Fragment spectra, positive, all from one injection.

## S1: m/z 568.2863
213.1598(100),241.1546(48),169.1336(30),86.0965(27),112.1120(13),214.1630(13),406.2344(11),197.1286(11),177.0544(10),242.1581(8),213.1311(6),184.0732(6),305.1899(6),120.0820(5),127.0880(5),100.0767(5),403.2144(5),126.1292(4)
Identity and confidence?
Best ion formula, uncertain: C27H42N3O10+. Observed at 3.2 min.
Fragment ions: 86.0965: C5H12N+; 100.0767: C5H10NO+; 112.1120: C7H14N+; 169.1336: C9H17N2O+; 177.0544: C10H9O3+; 197.1286: C10H17N2O2+; 213.1598: C11H21N2O2+; 241.1546: C12H21N2O3+; 305.1899: C22H25O+; 406.2344: C21H32N3O5+

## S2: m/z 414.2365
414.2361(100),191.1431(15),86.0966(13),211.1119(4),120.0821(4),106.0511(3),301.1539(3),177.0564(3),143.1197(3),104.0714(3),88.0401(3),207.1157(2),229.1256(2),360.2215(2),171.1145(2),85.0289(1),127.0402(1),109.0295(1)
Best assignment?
Low-mass fragments fit 104.0714 C4H10NO2+, 88.0401 C3H6NO2+, 86.0966 C5H12N+, 85.0289 C4H5O2+. No formula scored well. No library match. Observed at 3.1 min.

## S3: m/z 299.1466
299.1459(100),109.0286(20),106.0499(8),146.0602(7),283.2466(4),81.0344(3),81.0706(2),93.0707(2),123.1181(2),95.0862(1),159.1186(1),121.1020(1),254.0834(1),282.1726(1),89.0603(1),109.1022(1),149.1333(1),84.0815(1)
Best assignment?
Low-mass fragments fit 149.1333 C11H17+, 121.1020 C9H13+, 106.0499 C3H8NO3+, 95.0862 C7H11+, 93.0707 C7H9+, 89.0603 C4H9O2+, 84.0815 C5H10N+, 81.0706 C6H9+, 81.0344 C5H5O+. No formula scored well. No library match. Observed at 3.3 min.

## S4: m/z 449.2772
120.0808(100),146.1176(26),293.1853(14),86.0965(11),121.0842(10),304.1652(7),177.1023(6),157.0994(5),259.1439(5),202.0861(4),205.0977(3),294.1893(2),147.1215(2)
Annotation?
Best ion formula, uncertain: C23H37N4O5+. Observed at 3.2 min.
Fragment ions: 86.0965: C5H12N+; 120.0808: C8H10N+; 146.1176: C7H16NO2+; 177.1023: C10H13N2O+; 259.1439: C15H19N2O2+; 293.1853: C16H25N2O3+; 304.1652: C16H22N3O3+

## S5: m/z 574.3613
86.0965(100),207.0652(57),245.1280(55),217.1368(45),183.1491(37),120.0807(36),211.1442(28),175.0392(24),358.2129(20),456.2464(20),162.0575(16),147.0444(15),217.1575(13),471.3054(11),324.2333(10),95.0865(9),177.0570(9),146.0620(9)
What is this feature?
Low-mass fragments fit 120.0807 C8H10N+, 95.0865 C7H11+, 86.0965 C5H12N+. No formula scored well. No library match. Observed at 3.3 min.

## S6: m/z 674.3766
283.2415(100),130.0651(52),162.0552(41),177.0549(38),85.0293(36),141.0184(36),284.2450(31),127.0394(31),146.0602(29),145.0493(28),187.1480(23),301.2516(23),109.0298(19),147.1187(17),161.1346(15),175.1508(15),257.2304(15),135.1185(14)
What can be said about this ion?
Best ion formula, uncertain: C33H56NO13+. Observed at 3.3 min.
Fragment ions: 85.0293: C4H5O2+; 127.0394: C6H7O3+; 141.0184: C6H5O4+; 145.0493: C6H9O4+; 162.0552: C9H8NO2+; 177.0549: C10H9O3+; 187.1480: C14H19+; 283.2415: C21H31+; 301.2516: C21H33O+

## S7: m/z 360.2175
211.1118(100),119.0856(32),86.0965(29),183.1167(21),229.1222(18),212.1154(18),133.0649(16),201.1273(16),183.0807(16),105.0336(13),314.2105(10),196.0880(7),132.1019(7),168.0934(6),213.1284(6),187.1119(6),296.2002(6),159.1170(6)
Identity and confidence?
Best ion formula, uncertain: C21H30NO4+. Observed at 3.1 min.
Fragment ions: 86.0965: C5H12N+; 105.0336: C7H5O+; 119.0856: C9H11+; 132.1019: C6H14NO2+; 133.0649: C9H9O+; 159.1170: C12H15+; 183.0807: C13H11O+; 183.1167: C14H15+; 187.1119: C13H15O+; 201.1273: C14H17O+; 211.1118: C15H15O+; 213.1284: C15H17O+; 229.1222: C15H17O2+; 296.2002: C20H26NO+ loss of CH2O2 + H2O; 314.2105: C20H28NO2+ loss of CH2O2

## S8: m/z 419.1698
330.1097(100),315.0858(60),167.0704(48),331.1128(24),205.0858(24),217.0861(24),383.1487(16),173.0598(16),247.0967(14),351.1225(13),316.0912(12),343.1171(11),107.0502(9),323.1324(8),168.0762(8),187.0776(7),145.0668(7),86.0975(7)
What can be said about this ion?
[M+H]+ of C22H26O8; probably syringaresinol, COc1cc(C2OCC3C(c4cc(OC)c(O)c(OC)c4)OCC23)cc(OC)c1O or a near isomer. Observed at 3.3 min.
Possible structures for C22H26O8 [M+H]+ (probability): syringaresinol, COc1cc(C2OCC3C(c4cc(OC)c(O)c(OC)c4)OCC23)cc(OC)c1O 42%; something else 58%
Fragment ions: 167.0704: C9H11O3+; 173.0598: C11H9O2+; 205.0858: C12H13O3+; 217.0861: C13H13O3+; 247.0967: C14H15O4+; 315.0858: C17H15O6+; 330.1097: C18H18O6+•; 343.1171: C19H19O6+ loss of C3H8O2; 351.1225: C21H19O5+ loss of CH8O3; 383.1487: C22H23O6+ loss of 2 H2O

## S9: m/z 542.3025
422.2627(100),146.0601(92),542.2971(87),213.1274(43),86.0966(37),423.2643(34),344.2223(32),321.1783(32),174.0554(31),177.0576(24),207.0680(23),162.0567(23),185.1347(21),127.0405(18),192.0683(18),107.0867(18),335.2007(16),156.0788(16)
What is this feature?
Low-mass fragments fit 86.0966 C5H12N+. No formula scored well. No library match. Observed at 3.1 min.

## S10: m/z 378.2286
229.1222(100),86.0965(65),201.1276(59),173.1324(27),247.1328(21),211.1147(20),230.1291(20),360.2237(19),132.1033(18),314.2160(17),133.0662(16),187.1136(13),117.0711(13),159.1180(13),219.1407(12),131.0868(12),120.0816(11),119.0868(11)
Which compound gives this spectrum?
Low-mass fragments fit 173.1324 C13H17+, 120.0816 C8H10N+, 86.0965 C5H12N+. No formula scored well. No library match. Observed at 3.1 min.

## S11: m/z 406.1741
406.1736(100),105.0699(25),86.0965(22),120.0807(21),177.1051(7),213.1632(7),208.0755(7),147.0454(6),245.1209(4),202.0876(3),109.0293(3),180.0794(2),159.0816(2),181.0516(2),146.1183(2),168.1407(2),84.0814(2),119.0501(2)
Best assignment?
Low-mass fragments fit 146.1183 C7H16NO2+, 120.0807 C8H10N+, 109.0293 C6H5O2+, 105.0699 C8H9+, 86.0965 C5H12N+, 84.0814 C5H10N+. No formula scored well. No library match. Observed at 3.1 min.

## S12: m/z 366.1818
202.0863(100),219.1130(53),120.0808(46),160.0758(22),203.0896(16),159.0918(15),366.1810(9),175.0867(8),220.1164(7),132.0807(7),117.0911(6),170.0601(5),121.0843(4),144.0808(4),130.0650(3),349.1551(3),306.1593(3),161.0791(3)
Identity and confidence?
[M+H]+ of C21H23N3O3; probably COC(=O)C(Cc1c[nH]c2ccccc12)NC(=O)C(N)Cc1ccccc1 or a near isomer. Observed at 3.2 min.
Possible structures for C21H23N3O3 [M+H]+ (probability): COC(=O)C(Cc1c[nH]c2ccccc12)NC(=O)C(N)Cc1ccccc1 75%; something else 25%
Fragment ions: 117.0911: C6H13O2+; 120.0808: C8H10N+; 132.0807: C9H10N+; 159.0918: C10H11N2+; 160.0758: C10H10NO+; 170.0601: C11H8NO+; 175.0867: C10H11N2O+; 202.0863: C12H12NO2+; 219.1130: C12H15N2O2+; 366.1810: precursor

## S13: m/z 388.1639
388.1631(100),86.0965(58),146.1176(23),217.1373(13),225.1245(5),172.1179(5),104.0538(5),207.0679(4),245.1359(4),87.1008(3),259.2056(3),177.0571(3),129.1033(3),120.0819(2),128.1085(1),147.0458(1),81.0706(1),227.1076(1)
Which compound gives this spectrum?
[M+Na]+ of C21H23N3O3; probably COC(=O)C(Cc1c[nH]c2ccccc12)NC(=O)C(N)Cc1ccccc1 or a near isomer. This ion alone may not settle the call. Observed at 3.2 min.
Fragment ions: 86.0965: C5H12N+; 146.1176: C7H16NO2+; 388.1631: precursor

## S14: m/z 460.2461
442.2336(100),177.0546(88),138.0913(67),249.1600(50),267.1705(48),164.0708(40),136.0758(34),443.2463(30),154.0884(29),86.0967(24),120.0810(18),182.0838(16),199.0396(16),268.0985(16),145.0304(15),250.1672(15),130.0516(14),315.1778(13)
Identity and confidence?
Low-mass fragments fit 120.0810 C8H10N+, 86.0967 C5H12N+. Ranked ion formulas (unconfirmed): C24H34N3O6+ 0.09. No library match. Observed at 3.3 min.

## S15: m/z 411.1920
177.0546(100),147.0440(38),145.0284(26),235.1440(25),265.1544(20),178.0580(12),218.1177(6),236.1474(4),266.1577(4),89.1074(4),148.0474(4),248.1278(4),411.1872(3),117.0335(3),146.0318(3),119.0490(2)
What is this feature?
Likely COc1cc(C=CC(=O)NCCCCNC(=O)C=Cc2ccc(O)cc2)ccc1O (C23H26N2O5, [M+H]+). Observed at 3.1 min.
Possible structures for C23H26N2O5 [M+H]+ (probability): COc1cc(C=CC(=O)NCCCCNC(=O)C=Cc2ccc(O)cc2)ccc1O 72%; Coumaroyl feruloylputrescine, COc1cc(C=CC(=O)N(CCCCN)C(=O)C=Cc2ccc(O)cc2)ccc1O 4%; something else 24%
Fragment ions: 89.1074: C4H13N2+; 145.0284: C9H5O2+; 147.0440: C9H7O2+ coumaroyl acylium; 177.0546: C10H9O3+ feruloyl acylium; 218.1177: C13H16NO2+; 235.1440: C13H19N2O2+; 265.1544: C14H21N2O3+; 411.1872: precursor

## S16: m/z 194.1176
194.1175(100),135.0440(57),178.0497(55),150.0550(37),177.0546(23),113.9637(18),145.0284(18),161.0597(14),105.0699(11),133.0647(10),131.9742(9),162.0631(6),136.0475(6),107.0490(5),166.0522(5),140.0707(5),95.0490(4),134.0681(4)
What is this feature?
Best ion formula, uncertain: C11H16NO2+. Observed at 3.2 min.

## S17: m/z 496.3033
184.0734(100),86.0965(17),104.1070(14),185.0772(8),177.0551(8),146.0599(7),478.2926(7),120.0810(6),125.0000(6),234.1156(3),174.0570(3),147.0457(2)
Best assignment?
Tentatively the lipid PC 15:0 (C23H46NO8P, [M+H]+). Observed at 3.2 min.
Fragment ions: 86.0965: C5H12N+; 104.1070: C5H14NO+; 120.0810: C8H10N+; 125.0000: C2H6O4P+; 146.0599: C9H8NO+; 177.0551: C10H9O3+; 184.0734: C5H15NO4P+; 478.2926: C23H45NO7P+ loss of H2O

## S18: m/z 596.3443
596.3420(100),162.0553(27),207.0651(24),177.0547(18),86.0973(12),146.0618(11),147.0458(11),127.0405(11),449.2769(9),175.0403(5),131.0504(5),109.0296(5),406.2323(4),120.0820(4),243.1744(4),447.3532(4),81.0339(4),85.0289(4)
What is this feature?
Low-mass fragments fit 86.0973 C5H12N+, 85.0289 C4H5O2+, 81.0339 C5H5O+. No formula scored well. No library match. Observed at 3.3 min.

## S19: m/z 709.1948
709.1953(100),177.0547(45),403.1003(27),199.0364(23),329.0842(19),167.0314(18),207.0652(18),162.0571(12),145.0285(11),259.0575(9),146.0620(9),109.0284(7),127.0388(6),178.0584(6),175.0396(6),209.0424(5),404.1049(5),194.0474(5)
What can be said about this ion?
[M+Na]+ of C30H38O18; a weak lead is COc1cc(C=CC(=O)OC2C(O)C(CO)OC2(COC(C)=O)OC2OC(COC(C)=O)C(O)C(OC(C)=O)C2OC(C)=O)ccc1O or something close to it. Observed at 3.2 min.
Fragment ions: 109.0284: C6H5O2+; 127.0388: C6H7O3+; 145.0285: C9H5O2+; 167.0314: C6H8NaO4+; 175.0396: C10H7O3+; 177.0547: C10H9O3+; 199.0364: C10H8NaO3+; 207.0652: C11H11O4+; 209.0424: C8H10NaO5+; 259.0575: C12H12NaO5+; 329.0842: C12H18NaO9+; 709.1953: precursor

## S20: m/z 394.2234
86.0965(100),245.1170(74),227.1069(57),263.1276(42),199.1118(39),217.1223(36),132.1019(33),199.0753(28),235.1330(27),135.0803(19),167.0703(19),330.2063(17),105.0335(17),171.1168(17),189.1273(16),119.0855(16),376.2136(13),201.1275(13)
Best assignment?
Likely formula C21H31NO6 ([M+H]+, ion C21H32NO6+). Observed at 3.1 min.
Fragment ions: 86.0965: C5H12N+; 105.0335: C7H5O+; 119.0855: C9H11+; 132.1019: C6H14NO2+; 135.0803: C9H11O+; 167.0703: C9H11O3+; 171.1168: C13H15+; 189.1273: C13H17O+; 199.0753: C13H11O2+; 199.1118: C14H15O+; 201.1275: C14H17O+; 217.1223: C14H17O2+; 235.1330: C14H19O3+; 245.1170: C15H17O3+; 263.1276: C15H19O4+; 330.2063: C20H28NO3+ loss of CH2O2 + H2O; 376.2136: C21H30NO5+ loss of H2O

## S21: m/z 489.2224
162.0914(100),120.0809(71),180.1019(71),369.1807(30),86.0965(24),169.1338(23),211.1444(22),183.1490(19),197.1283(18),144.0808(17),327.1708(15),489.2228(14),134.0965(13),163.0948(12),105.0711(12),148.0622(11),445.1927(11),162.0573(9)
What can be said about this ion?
Neutral losses: C6H10O5 to 327.1708. Low-mass fragments fit 169.1338 C9H17N2O+, 144.0808 C10H10N+, 134.0965 C9H12N+, 120.0809 C8H10N+, 86.0965 C5H12N+. No formula scored well. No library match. Observed at 3.2 min.

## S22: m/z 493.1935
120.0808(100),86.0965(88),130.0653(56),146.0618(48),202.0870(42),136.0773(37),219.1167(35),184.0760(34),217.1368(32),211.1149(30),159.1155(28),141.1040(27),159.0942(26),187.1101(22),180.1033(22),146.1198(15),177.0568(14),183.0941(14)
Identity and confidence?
Low-mass fragments fit 130.0653 C9H8N+, 120.0808 C8H10N+, 86.0965 C5H12N+. No formula scored well. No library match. Observed at 3.2 min.

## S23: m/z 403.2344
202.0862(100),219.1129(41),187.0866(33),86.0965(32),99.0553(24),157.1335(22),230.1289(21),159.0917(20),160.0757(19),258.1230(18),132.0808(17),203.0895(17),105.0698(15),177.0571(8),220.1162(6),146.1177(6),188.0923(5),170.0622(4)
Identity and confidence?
Low-mass fragments fit 159.0917 C10H11N2+, 132.0808 C9H10N+, 105.0698 C8H9+, 99.0553 C4H7N2O+, 86.0965 C5H12N+. No formula scored well. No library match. Observed at 3.1 min.

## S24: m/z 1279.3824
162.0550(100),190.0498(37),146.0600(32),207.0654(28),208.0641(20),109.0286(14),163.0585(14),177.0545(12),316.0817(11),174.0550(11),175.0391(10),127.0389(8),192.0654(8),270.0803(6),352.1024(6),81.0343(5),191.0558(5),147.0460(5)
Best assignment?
Low-mass fragments fit 109.0286 C6H5O2+, 81.0343 C5H5O+. No formula scored well. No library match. Observed at 3.2 min.

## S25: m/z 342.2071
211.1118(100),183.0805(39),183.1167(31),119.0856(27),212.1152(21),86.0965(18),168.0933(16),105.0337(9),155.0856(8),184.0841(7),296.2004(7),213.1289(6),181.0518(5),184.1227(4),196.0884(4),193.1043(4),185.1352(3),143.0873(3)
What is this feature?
Best ion formula, uncertain: C21H28NO3+. Observed at 3.1 min.
Fragment ions: 86.0965: C5H12N+; 105.0337: C7H5O+; 119.0856: C9H11+; 155.0856: C12H11+; 168.0933: C13H12+•; 183.0805: C13H11O+; 183.1167: C14H15+; 211.1118: C15H15O+; 296.2004: C20H26NO+ loss of CH2O2

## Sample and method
Organism: Zea mays with Bacillus subtilis
MS platform: Q-Exactive
Study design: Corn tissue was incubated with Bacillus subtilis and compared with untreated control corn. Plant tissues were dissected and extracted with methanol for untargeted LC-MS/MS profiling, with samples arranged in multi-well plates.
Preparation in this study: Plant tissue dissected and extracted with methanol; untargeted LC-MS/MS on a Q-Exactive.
Sample: extract: methanol; treatment: Bacillus subtilis inoculation; material: corn plant tissue
Data set: Corn-Bacillus Interaction V
Repository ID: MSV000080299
